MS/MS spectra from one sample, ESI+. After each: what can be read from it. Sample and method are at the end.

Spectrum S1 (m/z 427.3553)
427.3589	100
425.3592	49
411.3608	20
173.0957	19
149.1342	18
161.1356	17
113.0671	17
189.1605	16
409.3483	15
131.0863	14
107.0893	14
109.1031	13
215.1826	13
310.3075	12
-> Best ion formula, uncertain: C29H47O2+. A better scan would help confirm this. Elutes at 510 s.

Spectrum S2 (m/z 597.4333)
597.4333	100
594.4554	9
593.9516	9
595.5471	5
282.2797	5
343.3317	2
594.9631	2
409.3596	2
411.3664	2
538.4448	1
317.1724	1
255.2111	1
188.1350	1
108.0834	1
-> No formula scored well. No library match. Elutes at 511 s.

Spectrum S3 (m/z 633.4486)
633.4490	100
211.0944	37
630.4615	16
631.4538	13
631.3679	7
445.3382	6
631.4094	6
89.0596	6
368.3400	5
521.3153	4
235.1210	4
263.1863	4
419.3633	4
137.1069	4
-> Best ion formula, uncertain: C39H62NaO5+. This ion alone may not settle the call. Elutes at 513 s.

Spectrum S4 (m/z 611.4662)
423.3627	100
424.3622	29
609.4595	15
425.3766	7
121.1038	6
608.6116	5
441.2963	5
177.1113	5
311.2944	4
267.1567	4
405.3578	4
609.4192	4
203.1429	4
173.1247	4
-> Best ion formula, uncertain: C39H63O5+. Estimated probability 0.80. Elutes at 514 s.
Fragment ions: m/z 425.3766 C30H49O+; m/z 423.3627 C30H47O+; m/z 405.3578 C23H49O5+; m/z 311.2944 C20H39O2+

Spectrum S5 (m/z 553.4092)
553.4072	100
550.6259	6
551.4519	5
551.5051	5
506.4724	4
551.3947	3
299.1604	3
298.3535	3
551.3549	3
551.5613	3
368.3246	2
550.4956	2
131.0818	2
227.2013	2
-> Fragments with one fitting formula: 131.0818 C5H11N2O2+. No formula scored well. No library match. Elutes at 515 s.

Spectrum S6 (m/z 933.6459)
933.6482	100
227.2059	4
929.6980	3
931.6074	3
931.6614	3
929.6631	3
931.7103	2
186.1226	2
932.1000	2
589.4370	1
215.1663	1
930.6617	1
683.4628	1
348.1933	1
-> Best ion formula, uncertain: C48H94NaO15+. This ion alone may not settle the call. Elutes at 517 s.

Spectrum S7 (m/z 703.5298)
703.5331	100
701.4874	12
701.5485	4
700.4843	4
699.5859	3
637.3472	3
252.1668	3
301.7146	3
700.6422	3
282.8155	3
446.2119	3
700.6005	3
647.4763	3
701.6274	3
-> No formula scored well. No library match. Elutes at 517 s.

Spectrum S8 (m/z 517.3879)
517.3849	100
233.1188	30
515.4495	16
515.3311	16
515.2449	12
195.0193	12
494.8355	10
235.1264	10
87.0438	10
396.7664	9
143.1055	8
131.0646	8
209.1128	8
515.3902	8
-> Fragments with one fitting formula: 87.0438 C4H7O2+. No formula scored well. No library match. Elutes at 517 s.

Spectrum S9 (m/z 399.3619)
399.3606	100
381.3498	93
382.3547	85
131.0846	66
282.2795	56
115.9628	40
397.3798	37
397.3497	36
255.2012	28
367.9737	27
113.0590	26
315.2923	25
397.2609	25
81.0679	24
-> Best ion formula, uncertain: C28H47O+. A better scan would help confirm this. Elutes at 518 s.

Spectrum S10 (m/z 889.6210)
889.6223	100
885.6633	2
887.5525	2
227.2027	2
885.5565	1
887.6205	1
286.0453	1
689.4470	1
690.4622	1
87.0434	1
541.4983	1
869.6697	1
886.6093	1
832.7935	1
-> Best ion formula, uncertain: C46H90NaO14+. A better scan would help confirm this. Elutes at 519 s.

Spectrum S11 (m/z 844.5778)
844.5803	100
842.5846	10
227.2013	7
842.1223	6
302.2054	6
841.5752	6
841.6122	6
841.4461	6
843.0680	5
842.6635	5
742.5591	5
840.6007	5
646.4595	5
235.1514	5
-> Best ion formula, uncertain: C47H84NNaO8P+. This ion alone may not settle the call. Elutes at 520 s.

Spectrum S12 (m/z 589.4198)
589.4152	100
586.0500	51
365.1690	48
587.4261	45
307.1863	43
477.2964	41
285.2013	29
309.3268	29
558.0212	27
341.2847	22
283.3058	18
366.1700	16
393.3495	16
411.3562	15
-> No formula scored well. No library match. Elutes at 520 s.

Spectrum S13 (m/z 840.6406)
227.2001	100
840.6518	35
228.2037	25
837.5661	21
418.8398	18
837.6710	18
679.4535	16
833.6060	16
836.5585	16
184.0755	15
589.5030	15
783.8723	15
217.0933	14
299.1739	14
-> Best ion formula, uncertain: C44H90NO13+. A better scan would help confirm this. Elutes at 522 s.

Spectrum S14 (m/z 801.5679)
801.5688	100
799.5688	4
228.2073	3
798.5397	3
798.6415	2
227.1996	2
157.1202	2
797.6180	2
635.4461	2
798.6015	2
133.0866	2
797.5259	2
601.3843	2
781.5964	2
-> Best ion formula, uncertain: C42H82NaO12+. A better scan would help confirm this. Elutes at 523 s.

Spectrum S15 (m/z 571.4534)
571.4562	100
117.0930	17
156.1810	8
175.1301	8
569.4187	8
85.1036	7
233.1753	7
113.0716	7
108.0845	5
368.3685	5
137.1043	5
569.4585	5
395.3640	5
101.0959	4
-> Fragments with one fitting formula: 113.0716 C5H9N2O+. No formula scored well. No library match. Elutes at 525 s.

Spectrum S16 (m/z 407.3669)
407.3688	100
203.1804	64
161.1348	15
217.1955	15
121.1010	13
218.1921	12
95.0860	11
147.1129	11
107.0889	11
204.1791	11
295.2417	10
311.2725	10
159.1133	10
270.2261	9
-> Best ion formula, uncertain: C30H47+. Estimated probability 0.86. Elutes at 526 s.
Ranked candidates: Betulin, C=C(C)C1CCC2(CO)CCC3(C)C(CCC4C5(C)CCC(O)C(C)(C)C5CCC43C)C12 as [M+H-2H2O]+ (7%); Lupenone, C=C(C)C1CCC2(C)CCC3(C)C(CCC4C5(C)CCC(=O)C(C)(C)C5CCC43C)C12 as [M+H-H2O]+ (6%); other (87%)
Fragment ions: m/z 407.3688 precursor; m/z 311.2725 C23H35+; m/z 295.2417 C22H31+; m/z 217.1955 C16H25+; m/z 203.1804 C15H23+; m/z 121.1010 C9H13+; m/z 95.0860 C7H11+

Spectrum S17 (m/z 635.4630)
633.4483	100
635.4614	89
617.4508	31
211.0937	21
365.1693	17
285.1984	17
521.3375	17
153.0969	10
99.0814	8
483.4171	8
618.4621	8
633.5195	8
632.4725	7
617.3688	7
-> Formula candidates: C36H63N2O7+ (score 0.88, explains 57%). Top candidate: [M+H]+ of C36H62N2O7. Under C36H63N2O7+: fragments: 617.4508 C36H61N2O6+, 483.4171 C28H55N2O4+, 365.1693 C18H25N2O6+, 99.0814 C6H11O+. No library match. Elutes at 526 s.

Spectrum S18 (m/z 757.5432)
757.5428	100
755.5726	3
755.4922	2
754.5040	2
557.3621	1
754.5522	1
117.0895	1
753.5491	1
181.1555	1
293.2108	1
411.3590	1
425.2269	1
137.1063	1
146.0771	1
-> Best ion formula, uncertain: C40H78NaO11+. This ion alone may not settle the call. Elutes at 528 s.

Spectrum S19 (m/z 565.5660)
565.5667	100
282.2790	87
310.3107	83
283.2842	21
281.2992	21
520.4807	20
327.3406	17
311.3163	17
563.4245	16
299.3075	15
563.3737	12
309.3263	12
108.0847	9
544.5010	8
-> C36H73N2O2+; most likely C36H72N2O2 as [M+H]+. No structure assigned. Estimated probability 0.78. Elutes at 530 s.
Ranked candidates for C36H72N2O2 [M+H]+: N-[2-(hexadecanoylamino)ethyl]octadecanamide, CCCCCCCCCCCCCCCCCC(=O)NCCNC(=O)CCCCCCCCCCCCCCC (33%); N-[4-(hexadecanoylamino)butyl]hexadecanamide, CCCCCCCCCCCCCCCC(=O)NCCCCNC(=O)CCCCCCCCCCCCCCC (12%); other (55%)
Fragment ions: m/z 565.5667 precursor; m/z 310.3107 C20H40NO+; m/z 309.3263 C20H41N2+; m/z 282.2790 C18H36NO+

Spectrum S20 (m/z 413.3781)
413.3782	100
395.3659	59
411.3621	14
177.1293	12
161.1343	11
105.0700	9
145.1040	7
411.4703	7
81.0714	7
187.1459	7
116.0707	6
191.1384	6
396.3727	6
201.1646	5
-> The ion is C29H49O+. Elutes at 533 s.

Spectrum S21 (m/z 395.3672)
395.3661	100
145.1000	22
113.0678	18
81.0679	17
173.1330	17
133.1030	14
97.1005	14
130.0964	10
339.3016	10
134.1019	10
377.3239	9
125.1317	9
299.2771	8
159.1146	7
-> The ion is C29H47+. A better scan would help confirm this. Elutes at 534 s.

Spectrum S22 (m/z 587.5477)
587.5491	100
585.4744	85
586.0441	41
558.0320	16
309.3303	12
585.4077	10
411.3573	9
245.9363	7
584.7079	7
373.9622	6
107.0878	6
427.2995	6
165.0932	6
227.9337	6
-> Best ion formula, uncertain: C36H72N2NaO2+. This ion alone may not settle the call. Some main peaks are unassigned, so the spectrum may be mixed. Elutes at 534 s.

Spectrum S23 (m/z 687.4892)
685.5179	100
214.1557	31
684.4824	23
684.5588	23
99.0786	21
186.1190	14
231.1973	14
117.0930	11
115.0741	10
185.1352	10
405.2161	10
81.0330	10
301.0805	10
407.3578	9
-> No formula scored well. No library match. Elutes at 535 s.

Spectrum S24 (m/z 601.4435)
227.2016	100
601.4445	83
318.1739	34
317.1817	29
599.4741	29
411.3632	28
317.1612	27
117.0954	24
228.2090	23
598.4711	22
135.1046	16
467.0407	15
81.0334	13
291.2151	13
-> Fragments with one fitting formula: 81.0334 C5H5O+. No formula scored well. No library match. Elutes at 536 s.

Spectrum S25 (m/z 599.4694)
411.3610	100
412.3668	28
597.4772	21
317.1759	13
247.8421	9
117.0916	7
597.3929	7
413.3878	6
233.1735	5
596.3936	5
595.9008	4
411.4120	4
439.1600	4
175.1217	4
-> Best ion formula, uncertain: C38H63O5+. A better scan would help confirm this. Estimated probability 0.89. Elutes at 539 s.
Fragment ions: m/z 411.3610 C29H47O+; m/z 317.1759 C19H25O4+; m/z 117.0916 C6H13O2+

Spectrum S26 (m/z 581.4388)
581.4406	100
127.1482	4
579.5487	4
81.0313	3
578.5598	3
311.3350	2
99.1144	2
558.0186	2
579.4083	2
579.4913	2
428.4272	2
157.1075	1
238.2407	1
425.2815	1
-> Fragments with one fitting formula: 127.1482 C9H19+. No formula scored well. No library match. Elutes at 541 s.

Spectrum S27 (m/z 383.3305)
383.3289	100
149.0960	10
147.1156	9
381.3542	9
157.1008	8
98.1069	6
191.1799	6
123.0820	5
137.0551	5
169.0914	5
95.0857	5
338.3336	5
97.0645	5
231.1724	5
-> Best ion formula, uncertain: C27H43O+. Elutes at 543 s.

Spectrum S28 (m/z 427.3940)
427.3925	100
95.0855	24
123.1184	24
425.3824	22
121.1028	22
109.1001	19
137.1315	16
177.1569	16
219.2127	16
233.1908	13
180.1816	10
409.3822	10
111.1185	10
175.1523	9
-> The ion is C30H51O+. Elutes at 544 s.

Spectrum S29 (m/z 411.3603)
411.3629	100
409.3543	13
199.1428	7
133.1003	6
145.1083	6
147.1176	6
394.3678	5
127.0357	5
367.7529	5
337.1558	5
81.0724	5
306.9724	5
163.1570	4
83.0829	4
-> Best ion formula, uncertain: C29H47O+. A better scan would help confirm this. Elutes at 549 s.
